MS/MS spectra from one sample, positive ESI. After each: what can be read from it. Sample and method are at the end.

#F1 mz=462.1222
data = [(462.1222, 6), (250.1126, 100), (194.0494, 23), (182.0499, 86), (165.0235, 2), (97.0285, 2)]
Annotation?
Peaks explained: 250.1126 C11H16N5S+, 182.0499 C6H8N5S+. Likely 2-methylthio-N(6)-dimethylallyladenine 5'-monophosphate, CSc1nc(NCC=C(C)C)c2ncn(C3OC(COP(=O)(O)O)C(O)C3O)c2n1 (C16H24N5O7PS, [M+H]+). Class: Purine nucleotides. Elutes at 3.1 min.
Ranked candidates for C16H24N5O7PS [M+H]+: 2-methylthio-N(6)-dimethylallyladenine 5'-monophosphate, CSc1nc(NCC=C(C)C)c2ncn(C3OC(COP(=O)(O)O)C(O)C3O)c2n1: 0.76 | none of these: 0.24

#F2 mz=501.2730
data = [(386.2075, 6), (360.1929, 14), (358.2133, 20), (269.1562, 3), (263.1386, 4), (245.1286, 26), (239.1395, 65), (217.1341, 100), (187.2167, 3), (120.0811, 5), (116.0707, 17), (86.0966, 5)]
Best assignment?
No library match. Formula: undetermined. Small ions: 120.0811 C8H10N+, 116.0707 C5H10NO2+, 86.0966 C5H12N+. Elutes at 3.2 min.

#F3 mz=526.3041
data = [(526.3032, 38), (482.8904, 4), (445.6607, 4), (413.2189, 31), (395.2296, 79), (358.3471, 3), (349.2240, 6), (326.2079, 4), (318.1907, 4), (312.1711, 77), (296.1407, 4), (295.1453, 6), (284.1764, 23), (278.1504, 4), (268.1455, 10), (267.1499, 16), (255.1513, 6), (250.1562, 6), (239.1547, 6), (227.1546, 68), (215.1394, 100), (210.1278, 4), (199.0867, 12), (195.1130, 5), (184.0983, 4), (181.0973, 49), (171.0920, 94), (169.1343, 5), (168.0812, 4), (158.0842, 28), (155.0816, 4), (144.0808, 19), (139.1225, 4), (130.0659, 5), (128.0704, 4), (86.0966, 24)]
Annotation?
Peaks explained: 395.2296 C19H31N4O5+, 312.1711 C18H22N3O2+, 215.1394 C10H19N2O3+, 171.0920 C11H11N2+. Tentative composition C28H40N5O5+. Elutes at 3.2 min.

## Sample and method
Source: Bacillus subtilis
MS platform: Q Exactive
Project: Bacillus-Fungus interaction IV
